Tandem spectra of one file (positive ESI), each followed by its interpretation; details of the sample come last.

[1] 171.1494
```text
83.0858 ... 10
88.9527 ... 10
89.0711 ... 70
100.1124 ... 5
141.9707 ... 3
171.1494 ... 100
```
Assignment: Ion C9H19N2O+, likely [M+H]+ of C9H18N2O; structure open. A better scan would help confirm this. (p = 0.87). Observed at 8.7 min.

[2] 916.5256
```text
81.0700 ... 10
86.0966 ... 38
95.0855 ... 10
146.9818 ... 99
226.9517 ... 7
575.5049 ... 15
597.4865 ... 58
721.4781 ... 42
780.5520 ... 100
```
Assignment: Small ions: 95.0855 C7H11+, 86.0966 C5H12N+, 81.0700 C6H9+. Commonly read as 86.0966 (leucine or isoleucine immonium), though other structures fit. Observed at 7.7 min.

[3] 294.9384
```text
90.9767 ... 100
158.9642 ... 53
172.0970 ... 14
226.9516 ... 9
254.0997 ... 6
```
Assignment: Reads as inorganic or metal-containing ion. (p = 0.80). Observed at 7.5 min.

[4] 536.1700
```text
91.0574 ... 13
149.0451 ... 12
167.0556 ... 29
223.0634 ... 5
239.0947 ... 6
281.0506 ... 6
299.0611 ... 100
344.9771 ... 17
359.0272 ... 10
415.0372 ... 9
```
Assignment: Reads as siloxane background ion. (p = 0.95). Observed at 6.7 min.

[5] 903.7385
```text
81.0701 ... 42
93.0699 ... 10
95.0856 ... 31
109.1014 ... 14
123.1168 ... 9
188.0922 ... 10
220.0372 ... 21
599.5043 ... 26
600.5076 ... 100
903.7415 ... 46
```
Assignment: Ion C57H100NaO6+, likely [M+Na]+ of C57H100O6; structure open. Class: Glycerolipids. A better scan would help confirm this. (p = 0.87). Observed at 7.7 min.

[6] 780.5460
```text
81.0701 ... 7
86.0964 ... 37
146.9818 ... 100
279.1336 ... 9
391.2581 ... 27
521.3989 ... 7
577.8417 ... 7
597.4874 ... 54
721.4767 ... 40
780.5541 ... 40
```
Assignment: Small ions: 86.0964 C5H12N+, 81.0701 C6H9+. Observed at 6.9 min.

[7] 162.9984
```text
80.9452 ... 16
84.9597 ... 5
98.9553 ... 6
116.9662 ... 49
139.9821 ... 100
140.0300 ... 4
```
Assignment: Reads as inorganic or metal-containing ion. (p = 0.80). Observed at 8.0 min.

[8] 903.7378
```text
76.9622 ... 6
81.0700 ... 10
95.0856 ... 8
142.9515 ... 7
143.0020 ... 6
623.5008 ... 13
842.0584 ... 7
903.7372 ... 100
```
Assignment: Ion C57H100NaO6+, likely [M+Na]+ of C57H100O6; structure open. A better scan would help confirm this. (p = 0.73). Observed at 6.4 min.

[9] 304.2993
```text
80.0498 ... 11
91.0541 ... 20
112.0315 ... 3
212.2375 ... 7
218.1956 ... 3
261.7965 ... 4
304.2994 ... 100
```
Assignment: Assigned ions: 212.2375 C14H30N+, 91.0541 C7H7+, 80.0498 C5H6N+. [M]+ of C21H38N; a weak lead is Benzododecinium, CCCCCCCCCCCC[N+](C)(C)Cc1ccccc1 or something close to it. (p = 0.67). Observed at 7.6 min.
Structure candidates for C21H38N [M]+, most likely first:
  Benzododecinium, CCCCCCCCCCCC[N+](C)(C)Cc1ccccc1: 0.67
  Cetylpyridinium, CCCCCCCCCCCCCCCC[n+]1ccccc1: 0.06
  other: 0.27

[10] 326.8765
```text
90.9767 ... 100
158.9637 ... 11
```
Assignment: Reads as salt cluster ion (C2H4O4Cl2F3Na3K+). (p = 0.96). Observed at 6.8 min.

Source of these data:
Acquired on: Q-Exactive
Sample: run type: blank
Data set: Corn Time Laps II
